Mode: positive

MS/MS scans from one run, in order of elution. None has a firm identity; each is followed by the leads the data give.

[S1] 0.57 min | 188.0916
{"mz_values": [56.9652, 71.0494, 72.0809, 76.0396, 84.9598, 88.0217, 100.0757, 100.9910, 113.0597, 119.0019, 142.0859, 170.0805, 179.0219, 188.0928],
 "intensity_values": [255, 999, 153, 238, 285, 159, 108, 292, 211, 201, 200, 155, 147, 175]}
Tentative composition C8H14NO4+. Another ion of the same compound would help confirm this. Estimated probability 0.88.
Peak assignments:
71.0494 C4H7O+
72.0809 C4H10N+
76.0396 C2H6NO2+
100.0757 C5H10NO+ (loss of C3H4O3)
113.0597 C6H9O2+ (loss of C2H5NO2)
142.0859 C7H12NO2+ (loss of CH2O2)
170.0805 C8H12NO3+ (loss of H2O)
188.0928 C8H14NO4+ precursor

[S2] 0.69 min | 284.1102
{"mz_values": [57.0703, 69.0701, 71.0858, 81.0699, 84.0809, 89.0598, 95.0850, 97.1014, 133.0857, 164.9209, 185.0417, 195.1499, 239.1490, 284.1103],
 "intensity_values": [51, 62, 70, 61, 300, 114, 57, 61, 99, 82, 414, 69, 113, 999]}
Tentative composition C11H19NNaO6+. Another ion of the same compound would help confirm this. Estimated probability 0.66.
Peak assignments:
57.0703 C4H9+
69.0701 C5H9+
71.0858 C5H11+
81.0699 C6H9+
84.0809 C5H10N+
89.0598 C4H9O2+
95.0850 C7H11+
97.1014 C7H13+
133.0857 C6H13O3+
185.0417 C6H10NaO5+ (loss of C5H9NO)
284.1103 C11H19NNaO6+ precursor

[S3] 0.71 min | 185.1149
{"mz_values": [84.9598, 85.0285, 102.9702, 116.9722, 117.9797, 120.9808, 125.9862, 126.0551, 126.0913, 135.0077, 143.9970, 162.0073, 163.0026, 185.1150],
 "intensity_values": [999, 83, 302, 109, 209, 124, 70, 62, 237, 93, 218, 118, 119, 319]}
Small ions: 126.0913 C7H12NO+, 126.0551 C6H8NO2+.

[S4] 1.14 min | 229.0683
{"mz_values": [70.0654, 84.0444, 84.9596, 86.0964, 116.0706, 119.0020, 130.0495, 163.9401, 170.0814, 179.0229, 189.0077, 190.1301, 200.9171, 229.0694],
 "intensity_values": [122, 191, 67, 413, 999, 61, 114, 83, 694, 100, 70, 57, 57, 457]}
Small ions: 84.0444 C4H6NO+, 70.0654 C4H8N+.

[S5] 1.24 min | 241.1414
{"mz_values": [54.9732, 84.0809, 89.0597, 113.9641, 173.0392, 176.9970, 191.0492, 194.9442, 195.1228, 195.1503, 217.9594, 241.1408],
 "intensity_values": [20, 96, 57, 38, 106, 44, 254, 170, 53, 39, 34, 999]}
Small ions: 89.0597 C4H9O2+, 84.0809 C5H10N+.

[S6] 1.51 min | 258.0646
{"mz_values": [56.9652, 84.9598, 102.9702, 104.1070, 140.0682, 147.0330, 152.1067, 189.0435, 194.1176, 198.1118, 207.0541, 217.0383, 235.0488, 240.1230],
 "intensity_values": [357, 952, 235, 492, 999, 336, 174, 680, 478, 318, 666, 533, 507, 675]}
Small ions: 104.1070 C5H14NO+.

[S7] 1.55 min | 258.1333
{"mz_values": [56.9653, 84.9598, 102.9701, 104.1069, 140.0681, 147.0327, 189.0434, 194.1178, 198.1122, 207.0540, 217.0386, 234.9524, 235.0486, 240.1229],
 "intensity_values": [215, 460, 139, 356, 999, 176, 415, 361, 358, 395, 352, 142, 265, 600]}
Tentative composition C12H20NO5+. Much of the strong signal is not assigned to this ion.

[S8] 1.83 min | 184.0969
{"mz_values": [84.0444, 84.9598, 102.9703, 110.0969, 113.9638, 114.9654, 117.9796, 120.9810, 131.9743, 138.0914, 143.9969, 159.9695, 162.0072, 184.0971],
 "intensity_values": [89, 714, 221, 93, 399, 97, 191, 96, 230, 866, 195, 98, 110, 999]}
Tentative composition C9H14NO3+. Much of the strong signal is not assigned to this ion.
